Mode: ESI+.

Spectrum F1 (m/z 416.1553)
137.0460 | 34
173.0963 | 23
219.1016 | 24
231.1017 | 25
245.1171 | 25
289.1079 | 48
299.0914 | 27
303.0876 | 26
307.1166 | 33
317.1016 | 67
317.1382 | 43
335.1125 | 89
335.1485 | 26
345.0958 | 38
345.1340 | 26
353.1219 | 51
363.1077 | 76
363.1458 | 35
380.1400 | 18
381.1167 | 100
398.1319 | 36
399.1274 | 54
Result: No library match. No confident formula. Small ions: 137.0460 C5H5N4O+. RT 198 s.

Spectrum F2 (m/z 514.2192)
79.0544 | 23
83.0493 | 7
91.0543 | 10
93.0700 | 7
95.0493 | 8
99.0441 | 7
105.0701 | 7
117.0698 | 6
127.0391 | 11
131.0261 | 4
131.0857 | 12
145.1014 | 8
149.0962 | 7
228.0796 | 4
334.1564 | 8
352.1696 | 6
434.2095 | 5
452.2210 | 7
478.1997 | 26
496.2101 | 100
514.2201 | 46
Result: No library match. No confident formula. Small ions: 149.0962 C10H13O+, 131.0857 C10H11+, 127.0391 C6H7O3+, 95.0493 C6H7O+, 93.0700 C7H9+, 91.0543 C7H7+, 83.0493 C5H7O+, 79.0544 C6H7+. RT 319 s.

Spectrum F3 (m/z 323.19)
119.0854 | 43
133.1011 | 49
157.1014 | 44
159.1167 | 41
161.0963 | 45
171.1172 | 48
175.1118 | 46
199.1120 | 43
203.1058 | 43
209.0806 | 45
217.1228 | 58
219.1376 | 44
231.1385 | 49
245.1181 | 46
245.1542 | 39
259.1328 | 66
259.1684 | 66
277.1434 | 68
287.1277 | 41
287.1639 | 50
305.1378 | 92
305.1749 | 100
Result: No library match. No confident formula. Small ions: 171.1172 C13H15+, 159.1167 C12H15+, 119.0854 C9H11+. RT 420 s.

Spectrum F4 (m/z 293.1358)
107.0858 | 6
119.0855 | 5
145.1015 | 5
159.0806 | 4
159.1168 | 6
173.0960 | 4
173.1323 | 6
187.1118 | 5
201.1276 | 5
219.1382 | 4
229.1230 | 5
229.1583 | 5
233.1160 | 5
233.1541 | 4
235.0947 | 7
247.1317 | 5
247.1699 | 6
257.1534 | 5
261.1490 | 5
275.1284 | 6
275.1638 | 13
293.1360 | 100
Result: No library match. No confident formula. Small ions: 119.0855 C9H11+, 107.0858 C8H11+. RT 481 s.

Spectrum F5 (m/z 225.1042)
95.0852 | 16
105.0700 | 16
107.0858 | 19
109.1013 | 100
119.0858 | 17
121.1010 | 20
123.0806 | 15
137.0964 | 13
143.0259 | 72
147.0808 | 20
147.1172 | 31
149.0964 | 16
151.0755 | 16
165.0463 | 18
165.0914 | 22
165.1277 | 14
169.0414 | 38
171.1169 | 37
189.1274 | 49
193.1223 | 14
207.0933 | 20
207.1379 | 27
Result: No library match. No confident formula. Small ions: 149.0964 C10H13O+, 147.1172 C11H15+, 121.1010 C9H13+, 119.0858 C9H11+, 109.1013 C8H13+, 107.0858 C8H11+, 105.0700 C8H9+, 95.0852 C7H11+. RT 495 s.

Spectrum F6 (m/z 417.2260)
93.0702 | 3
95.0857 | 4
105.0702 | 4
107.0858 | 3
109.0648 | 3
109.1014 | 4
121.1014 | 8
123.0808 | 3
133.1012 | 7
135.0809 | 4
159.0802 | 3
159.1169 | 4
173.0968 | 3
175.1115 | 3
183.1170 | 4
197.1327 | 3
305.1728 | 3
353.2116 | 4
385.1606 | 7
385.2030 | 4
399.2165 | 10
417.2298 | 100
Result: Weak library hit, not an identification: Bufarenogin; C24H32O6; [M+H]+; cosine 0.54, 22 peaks. No confident formula. Small ions: 159.1169 C12H15+, 135.0809 C9H11O+, 123.0808 C8H11O+, 121.1014 C9H13+, 109.1014 C8H13+, 107.0858 C8H11+, 105.0702 C8H9+, 95.0857 C7H11+. RT 536 s.

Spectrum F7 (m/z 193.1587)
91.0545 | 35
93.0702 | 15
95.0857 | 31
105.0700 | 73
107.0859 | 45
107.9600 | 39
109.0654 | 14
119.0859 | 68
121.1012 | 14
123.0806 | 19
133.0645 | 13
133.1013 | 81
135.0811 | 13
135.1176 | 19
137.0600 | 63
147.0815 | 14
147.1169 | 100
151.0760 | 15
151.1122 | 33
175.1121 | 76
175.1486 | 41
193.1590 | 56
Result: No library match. No confident formula. Small ions: 151.1122 C10H15O+, 147.1169 C11H15+, 135.1176 C10H15+, 119.0859 C9H11+, 107.0859 C8H11+, 105.0700 C8H9+, 95.0857 C7H11+, 91.0545 C7H7+. Commonly read as 91.0545 (benzyl or tropylium), though other structures fit. RT 560 s.

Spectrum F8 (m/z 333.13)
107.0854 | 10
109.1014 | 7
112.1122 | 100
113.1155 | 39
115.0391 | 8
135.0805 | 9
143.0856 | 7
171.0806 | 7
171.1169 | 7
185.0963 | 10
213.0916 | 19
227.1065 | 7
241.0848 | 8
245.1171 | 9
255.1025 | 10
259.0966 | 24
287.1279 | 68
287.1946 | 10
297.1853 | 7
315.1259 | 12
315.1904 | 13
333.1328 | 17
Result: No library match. No confident formula. Small ions: 171.1169 C13H15+, 143.0856 C11H11+, 135.0805 C9H11O+, 115.0391 C5H7O3+, 112.1122 C7H14N+, 109.1014 C8H13+, 107.0854 C8H11+. RT 568 s.

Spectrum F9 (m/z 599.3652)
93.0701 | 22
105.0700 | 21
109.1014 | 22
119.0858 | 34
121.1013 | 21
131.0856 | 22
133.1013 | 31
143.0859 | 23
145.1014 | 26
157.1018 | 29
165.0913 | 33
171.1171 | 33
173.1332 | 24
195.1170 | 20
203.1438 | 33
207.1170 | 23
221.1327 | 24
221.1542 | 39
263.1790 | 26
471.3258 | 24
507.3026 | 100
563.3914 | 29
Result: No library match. No confident formula. Small ions: 173.1332 C13H17+, 171.1171 C13H15+, 143.0859 C11H11+, 131.0856 C10H11+, 119.0858 C9H11+, 109.1014 C8H13+, 105.0700 C8H9+, 93.0701 C7H9+. RT 579 s.

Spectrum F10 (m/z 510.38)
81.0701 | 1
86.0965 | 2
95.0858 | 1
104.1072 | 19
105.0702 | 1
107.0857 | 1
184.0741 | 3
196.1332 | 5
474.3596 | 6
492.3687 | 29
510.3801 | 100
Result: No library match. No confident formula. Small ions: 104.1072 C5H14NO+, 86.0965 C5H12N+. Commonly read as 104.1072 (choline), though other structures fit. RT 594 s.

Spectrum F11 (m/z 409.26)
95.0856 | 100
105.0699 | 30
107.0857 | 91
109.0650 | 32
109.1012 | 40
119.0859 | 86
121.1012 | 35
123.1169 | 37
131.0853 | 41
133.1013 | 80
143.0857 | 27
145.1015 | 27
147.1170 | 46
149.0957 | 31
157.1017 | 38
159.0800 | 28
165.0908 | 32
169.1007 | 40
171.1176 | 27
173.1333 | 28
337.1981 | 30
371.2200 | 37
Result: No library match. No confident formula. Small ions: 169.1007 C13H13+, 147.1170 C11H15+, 131.0853 C10H11+, 123.1169 C9H15+, 119.0859 C9H11+, 109.1012 C8H13+, 107.0857 C8H11+, 95.0856 C7H11+. RT 636 s.

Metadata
Source given for the study: environmental samples
Mass spectrometer: Q Exactive
Material: seawater dissolved organic matter
Latitude and longitude as deposited: 34.85 N, 121.45 W
Method: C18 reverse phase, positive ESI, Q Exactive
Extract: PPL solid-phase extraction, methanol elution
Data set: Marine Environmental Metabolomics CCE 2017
